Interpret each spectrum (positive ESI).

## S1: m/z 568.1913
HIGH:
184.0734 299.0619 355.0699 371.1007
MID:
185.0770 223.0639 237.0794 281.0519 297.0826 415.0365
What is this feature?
Likely siloxane background ion. RT = 14.1 min

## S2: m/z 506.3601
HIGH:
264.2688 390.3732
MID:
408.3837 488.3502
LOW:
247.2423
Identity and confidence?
Likely the lipid CerP 26:1;O2 (C26H52NO6P, [M+H]+). RT = 14.3 min.
Assigned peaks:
- m/z 488.3502 C26H51NO5P+ (H2O lost)
- m/z 408.3837 C26H50NO2+ (H3PO4 lost)
- m/z 264.2688 C18H34N+

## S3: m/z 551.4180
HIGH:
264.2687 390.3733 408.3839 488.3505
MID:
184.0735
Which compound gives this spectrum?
Tentative composition C28H60N2O6P+. RT = 14.7 min.
Assigned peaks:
- m/z 488.3505 C26H51NO5P+ (C2H9NO lost)
- m/z 408.3839 C26H50NO2+
- m/z 390.3733 C26H48NO+
- m/z 264.2687 C18H34N+
Chance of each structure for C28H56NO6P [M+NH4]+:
- CCCCCCCCCCCCCC=CC(O)C(COP(=O)(O)OCC)NC(=O)CCCCCCC (in silico), p=0.09
- something else, p=0.91

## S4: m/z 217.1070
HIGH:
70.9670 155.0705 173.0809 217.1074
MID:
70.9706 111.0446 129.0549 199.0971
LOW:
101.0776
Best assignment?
Tentatively Lactone G (AA-DEG), O=C1CCCCC(=O)OCCOCCO1 (C10H16O5, [M+H]+). A better scan would help confirm this. RT = 13.9 min.
Assigned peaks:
- m/z 217.1074 C10H17O5+ precursor
- m/z 199.0971 C10H15O4+ (H2O lost)
- m/z 173.0809 C8H13O4+ (C2H4O lost)
- m/z 155.0705 C8H11O3+ (C2H6O2 lost)
- m/z 129.0549 C6H9O3+ (C4H8O2 lost)
- m/z 111.0446 C6H7O2+
Chance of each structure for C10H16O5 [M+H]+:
- Lactone G (AA-DEG), O=C1CCCCC(=O)OCCOCCO1, p=0.58
- something else, p=0.42

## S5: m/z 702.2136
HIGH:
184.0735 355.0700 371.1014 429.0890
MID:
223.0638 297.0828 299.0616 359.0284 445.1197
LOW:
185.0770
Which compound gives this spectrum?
Likely siloxane background ion. RT = 14.7 min

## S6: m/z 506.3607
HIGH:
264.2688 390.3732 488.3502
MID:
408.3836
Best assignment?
Likely the lipid CerP 26:1;O2 (C26H52NO6P, [M+H]+). RT = 14.7 min.
Assigned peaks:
- m/z 488.3502 C26H51NO5P+ (H2O lost)
- m/z 408.3836 C26H50NO2+ (H3PO4 lost)
- m/z 264.2688 C18H34N+

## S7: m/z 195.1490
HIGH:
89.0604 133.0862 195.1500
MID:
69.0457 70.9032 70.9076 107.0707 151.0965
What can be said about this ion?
Formula: undetermined. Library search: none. RT = 14.0 min

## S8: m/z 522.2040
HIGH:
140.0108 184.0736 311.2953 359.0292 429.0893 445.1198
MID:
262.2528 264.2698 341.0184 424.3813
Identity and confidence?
Likely siloxane background ion. RT = 14.1 min

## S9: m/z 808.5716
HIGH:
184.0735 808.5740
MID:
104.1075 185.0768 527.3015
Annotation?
[M+H]+ of C42H82NO11P; a weak lead is CCCCCCCCCCCCCCCC(=O)OCC(COP(=O)([O-])OCC[N+](C)(C)C)OC(=O)CCCCCCCC1OOC(CCCCCCCC)O1 or something close to it. Class: Glycerophospholipids. RT = 14.5 min.
Assigned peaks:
- m/z 808.5740 C42H83NO11P+ precursor
- m/z 104.1075 C5H14NO+

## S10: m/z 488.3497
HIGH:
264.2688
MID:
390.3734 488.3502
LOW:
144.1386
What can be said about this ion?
Likely the lipid CerP 26:1;O2 (C26H52NO6P, [M+H-H2O]+). RT = 14.4 min.
Assigned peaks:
- m/z 488.3502 C26H51NO5P+ precursor
- m/z 390.3734 C26H48NO+ (H3PO4 lost)
- m/z 264.2688 C18H34N+

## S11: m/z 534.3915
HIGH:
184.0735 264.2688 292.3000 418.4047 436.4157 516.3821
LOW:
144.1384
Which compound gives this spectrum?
Tentatively the lipid CerP 28:1;O2 (C28H56NO6P, [M+H]+). RT = 14.1 min.
Assigned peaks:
- m/z 516.3821 C28H55NO5P+ (H2O lost)
- m/z 436.4157 C28H54NO2+ (H3PO4 lost)
- m/z 292.3000 C20H38N+
- m/z 264.2688 C18H34N+

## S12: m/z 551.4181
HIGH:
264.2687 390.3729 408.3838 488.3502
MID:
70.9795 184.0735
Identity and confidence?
Tentative composition C28H60N2O6P+. RT = 14.0 min.
Assigned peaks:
- m/z 488.3502 C26H51NO5P+ (C2H9NO lost)
- m/z 408.3838 C26H50NO2+
- m/z 390.3729 C26H48NO+
- m/z 264.2687 C18H34N+
Chance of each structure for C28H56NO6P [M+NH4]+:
- CCCCCCCCCCCCCC=CC(O)C(COP(=O)(O)OCC)NC(=O)CCCCCCC (in silico), p=0.09
- something else, p=0.91

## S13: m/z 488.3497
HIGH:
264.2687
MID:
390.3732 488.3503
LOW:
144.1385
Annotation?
Likely the lipid CerP 26:1;O2 (C26H52NO6P, [M+H-H2O]+). RT = 14.0 min.
Assigned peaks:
- m/z 488.3503 C26H51NO5P+ precursor
- m/z 390.3732 C26H48NO+ (H3PO4 lost)
- m/z 264.2687 C18H34N+

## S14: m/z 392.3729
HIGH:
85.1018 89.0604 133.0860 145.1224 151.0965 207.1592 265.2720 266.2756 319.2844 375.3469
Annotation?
Precursor loses NH3 to 375.3469. Low-mass fragments fit 145.1224 C8H17O2+, 133.0860 C6H13O3+, 89.0604 C4H9O2+, 85.1018 C6H13+. Often a marker: 133.0860 (polyethylene glycol unit), 89.0604 (polyethylene glycol unit); isomers are possible. Formula: undetermined. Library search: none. RT = 14.0 min

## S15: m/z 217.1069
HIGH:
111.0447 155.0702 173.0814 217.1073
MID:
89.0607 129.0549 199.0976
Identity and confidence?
Tentatively Lactone G (AA-DEG), O=C1CCCCC(=O)OCCOCCO1 (C10H16O5, [M+H]+). A better scan would help confirm this. RT = 14.6 min.
Assigned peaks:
- m/z 217.1073 C10H17O5+ precursor
- m/z 199.0976 C10H15O4+ (H2O lost)
- m/z 173.0814 C8H13O4+ (C2H4O lost)
- m/z 155.0702 C8H11O3+ (C2H6O2 lost)
- m/z 129.0549 C6H9O3+ (C4H8O2 lost)
- m/z 111.0447 C6H7O2+
- m/z 89.0607 C4H9O2+
Chance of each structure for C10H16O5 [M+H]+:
- Lactone G (AA-DEG), O=C1CCCCC(=O)OCCOCCO1, p=0.58
- something else, p=0.42

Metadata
Mass spectrometer: Q Exactive
Sample metadata: material: lipid standard mix; run type: standard; method: reverse phase LC, Q Exactive, positive mode
Project: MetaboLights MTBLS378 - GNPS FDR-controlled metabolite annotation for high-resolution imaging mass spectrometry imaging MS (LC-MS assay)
